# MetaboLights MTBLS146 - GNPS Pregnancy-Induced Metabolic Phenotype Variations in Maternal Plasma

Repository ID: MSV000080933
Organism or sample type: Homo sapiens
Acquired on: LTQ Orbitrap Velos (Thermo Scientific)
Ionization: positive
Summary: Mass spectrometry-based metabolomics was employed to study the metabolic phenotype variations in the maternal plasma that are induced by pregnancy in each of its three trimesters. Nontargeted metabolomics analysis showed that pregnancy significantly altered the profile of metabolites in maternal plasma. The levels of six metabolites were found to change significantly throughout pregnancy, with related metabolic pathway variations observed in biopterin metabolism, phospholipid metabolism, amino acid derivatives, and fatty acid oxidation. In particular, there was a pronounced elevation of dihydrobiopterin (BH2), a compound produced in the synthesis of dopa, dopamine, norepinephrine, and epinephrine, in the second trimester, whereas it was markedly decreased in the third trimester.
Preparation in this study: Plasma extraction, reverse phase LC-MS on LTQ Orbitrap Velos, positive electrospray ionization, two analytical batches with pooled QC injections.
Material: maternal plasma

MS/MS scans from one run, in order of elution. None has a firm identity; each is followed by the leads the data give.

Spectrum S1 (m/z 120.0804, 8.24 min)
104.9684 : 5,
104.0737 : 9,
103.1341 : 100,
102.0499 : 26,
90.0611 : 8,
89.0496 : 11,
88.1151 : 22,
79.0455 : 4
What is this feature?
Ion formula probably C8H10N+. A better scan would help confirm this. Much of the strong signal is not assigned to this ion.

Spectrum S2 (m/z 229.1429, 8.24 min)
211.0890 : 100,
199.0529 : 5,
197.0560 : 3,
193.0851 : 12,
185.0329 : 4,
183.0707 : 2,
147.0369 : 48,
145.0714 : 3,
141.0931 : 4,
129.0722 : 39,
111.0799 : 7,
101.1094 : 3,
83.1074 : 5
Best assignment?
The ion is C12H21O4+. A better scan would help confirm this. Much of the strong signal is not assigned to this ion.

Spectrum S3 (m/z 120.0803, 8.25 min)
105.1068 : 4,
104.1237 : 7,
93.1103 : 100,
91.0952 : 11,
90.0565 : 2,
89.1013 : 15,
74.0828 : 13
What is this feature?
Ion formula probably C8H10N+. A better scan would help confirm this. Much of the strong signal is not assigned to this ion.

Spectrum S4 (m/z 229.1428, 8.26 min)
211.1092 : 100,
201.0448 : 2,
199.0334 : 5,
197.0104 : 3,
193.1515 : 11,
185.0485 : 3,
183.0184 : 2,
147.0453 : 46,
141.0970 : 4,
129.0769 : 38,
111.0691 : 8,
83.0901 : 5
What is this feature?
Ion formula probably C12H21O4+. A better scan would help confirm this. Much of the strong signal is not assigned to this ion.

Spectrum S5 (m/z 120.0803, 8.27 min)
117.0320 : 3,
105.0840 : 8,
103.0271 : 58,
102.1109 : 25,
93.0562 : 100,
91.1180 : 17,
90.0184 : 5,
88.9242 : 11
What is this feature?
Ion formula probably C8H10N+. A better scan would help confirm this. Much of the strong signal is not assigned to this ion.

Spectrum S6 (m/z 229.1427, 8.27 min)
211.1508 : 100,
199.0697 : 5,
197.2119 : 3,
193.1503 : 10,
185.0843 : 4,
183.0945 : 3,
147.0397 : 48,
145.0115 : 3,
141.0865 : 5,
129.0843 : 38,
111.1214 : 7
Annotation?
Ion formula probably C12H21O4+. A better scan would help confirm this. Much of the strong signal is not assigned to this ion.

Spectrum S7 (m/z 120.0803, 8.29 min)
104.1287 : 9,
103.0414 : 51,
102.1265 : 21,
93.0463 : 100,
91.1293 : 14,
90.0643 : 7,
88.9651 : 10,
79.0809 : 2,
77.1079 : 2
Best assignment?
Ion formula probably C8H10N+. A better scan would help confirm this. Much of the strong signal is not assigned to this ion.

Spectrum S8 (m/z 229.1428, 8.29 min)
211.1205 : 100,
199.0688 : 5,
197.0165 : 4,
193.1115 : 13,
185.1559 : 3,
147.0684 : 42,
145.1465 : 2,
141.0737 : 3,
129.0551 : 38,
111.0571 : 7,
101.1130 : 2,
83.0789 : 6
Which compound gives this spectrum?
The ion is C12H21O4+. A better scan would help confirm this. Much of the strong signal is not assigned to this ion.

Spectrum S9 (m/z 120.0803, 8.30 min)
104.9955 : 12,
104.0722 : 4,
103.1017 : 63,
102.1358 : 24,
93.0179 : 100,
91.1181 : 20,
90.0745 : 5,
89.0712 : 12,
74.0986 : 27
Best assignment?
Ion formula probably C8H10N+. A better scan would help confirm this. Much of the strong signal is not assigned to this ion.

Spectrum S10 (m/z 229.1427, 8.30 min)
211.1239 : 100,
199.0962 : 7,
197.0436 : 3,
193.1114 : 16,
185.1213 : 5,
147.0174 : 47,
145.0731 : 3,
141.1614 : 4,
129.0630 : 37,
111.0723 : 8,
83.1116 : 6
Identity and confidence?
Ion formula probably C12H21O4+. A better scan would help confirm this. Much of the strong signal is not assigned to this ion.

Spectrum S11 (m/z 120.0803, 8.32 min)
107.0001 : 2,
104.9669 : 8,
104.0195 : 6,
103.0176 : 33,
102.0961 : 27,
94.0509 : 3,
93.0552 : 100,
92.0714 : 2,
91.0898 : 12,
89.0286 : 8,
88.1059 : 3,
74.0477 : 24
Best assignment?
Ion formula probably C8H10N+. A better scan would help confirm this. Much of the strong signal is not assigned to this ion.

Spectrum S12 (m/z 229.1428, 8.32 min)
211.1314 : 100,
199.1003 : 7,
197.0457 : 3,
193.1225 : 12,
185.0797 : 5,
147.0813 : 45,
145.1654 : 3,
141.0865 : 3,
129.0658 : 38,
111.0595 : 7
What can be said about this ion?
Ion formula probably C12H21O4+. A better scan would help confirm this. Confidence 0.72.
Assigned peaks: 147.0813: C10H11O+ loss of C2H10O3; 185.0797: C9H13O4+ loss of C3H8; 193.1225: C12H17O2+ loss of 2 H2O; 211.1314: C12H19O3+ loss of H2O

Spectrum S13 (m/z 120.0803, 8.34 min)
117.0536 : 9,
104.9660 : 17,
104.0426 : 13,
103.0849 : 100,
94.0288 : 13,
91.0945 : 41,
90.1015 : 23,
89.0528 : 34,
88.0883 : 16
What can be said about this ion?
Ion formula probably C8H10N+. A better scan would help confirm this. Much of the strong signal is not assigned to this ion.

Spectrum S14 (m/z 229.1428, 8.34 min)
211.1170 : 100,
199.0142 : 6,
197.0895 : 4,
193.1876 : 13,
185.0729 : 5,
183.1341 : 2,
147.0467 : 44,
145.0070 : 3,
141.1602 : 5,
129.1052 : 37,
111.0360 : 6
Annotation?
Ion formula probably C12H21O4+. A better scan would help confirm this. Much of the strong signal is not assigned to this ion.

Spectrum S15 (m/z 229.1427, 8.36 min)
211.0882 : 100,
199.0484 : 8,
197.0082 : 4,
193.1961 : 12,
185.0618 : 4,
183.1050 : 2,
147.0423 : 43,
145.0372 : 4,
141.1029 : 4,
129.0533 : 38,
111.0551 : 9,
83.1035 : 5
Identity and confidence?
Ion formula probably C12H21O4+. A better scan would help confirm this. Much of the strong signal is not assigned to this ion.

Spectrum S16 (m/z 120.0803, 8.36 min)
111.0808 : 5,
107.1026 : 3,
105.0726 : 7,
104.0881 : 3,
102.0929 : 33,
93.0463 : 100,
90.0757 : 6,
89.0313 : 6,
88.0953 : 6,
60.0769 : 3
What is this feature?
Ion formula probably C8H10N+. A better scan would help confirm this. Much of the strong signal is not assigned to this ion.

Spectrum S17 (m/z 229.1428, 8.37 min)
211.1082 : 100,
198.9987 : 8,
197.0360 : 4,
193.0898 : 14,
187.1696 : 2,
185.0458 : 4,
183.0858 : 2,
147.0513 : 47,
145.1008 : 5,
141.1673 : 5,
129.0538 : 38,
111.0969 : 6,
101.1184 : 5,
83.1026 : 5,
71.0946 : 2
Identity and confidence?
Ion formula probably C12H21O4+. A better scan would help confirm this. Much of the strong signal is not assigned to this ion.

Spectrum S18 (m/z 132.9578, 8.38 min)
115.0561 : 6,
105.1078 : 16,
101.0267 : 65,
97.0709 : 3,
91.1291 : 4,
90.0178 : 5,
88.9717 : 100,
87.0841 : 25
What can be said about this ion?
Reads as inorganic or metal-containing ion. A better scan would help confirm this. Confidence 0.71.

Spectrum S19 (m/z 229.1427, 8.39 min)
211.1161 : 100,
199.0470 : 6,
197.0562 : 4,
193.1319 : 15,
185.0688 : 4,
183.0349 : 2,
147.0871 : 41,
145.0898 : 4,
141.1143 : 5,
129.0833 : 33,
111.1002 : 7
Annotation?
Ion formula probably C12H21O4+. A better scan would help confirm this. Much of the strong signal is not assigned to this ion.

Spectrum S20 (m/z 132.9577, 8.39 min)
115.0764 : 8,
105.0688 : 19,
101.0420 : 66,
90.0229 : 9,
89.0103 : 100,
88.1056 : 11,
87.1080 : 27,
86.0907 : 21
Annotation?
Reads as inorganic or metal-containing ion. A better scan would help confirm this. Confidence 0.72.

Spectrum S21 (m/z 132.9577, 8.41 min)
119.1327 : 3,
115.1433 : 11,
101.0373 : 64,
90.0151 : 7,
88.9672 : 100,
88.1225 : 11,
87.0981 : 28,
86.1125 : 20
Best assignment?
Reads as inorganic or metal-containing ion. A better scan would help confirm this. Confidence 0.73.

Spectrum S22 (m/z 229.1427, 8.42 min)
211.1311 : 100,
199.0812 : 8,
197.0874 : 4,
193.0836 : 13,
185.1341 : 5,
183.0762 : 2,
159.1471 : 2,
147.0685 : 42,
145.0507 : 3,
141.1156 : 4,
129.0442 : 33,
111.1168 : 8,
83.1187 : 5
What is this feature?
Ion formula probably C12H21O4+. A better scan would help confirm this. Confidence 0.81.
Assigned peaks: 111.1168: C8H15+ loss of C4H6O4; 211.1311: C12H19O3+ loss of H2O
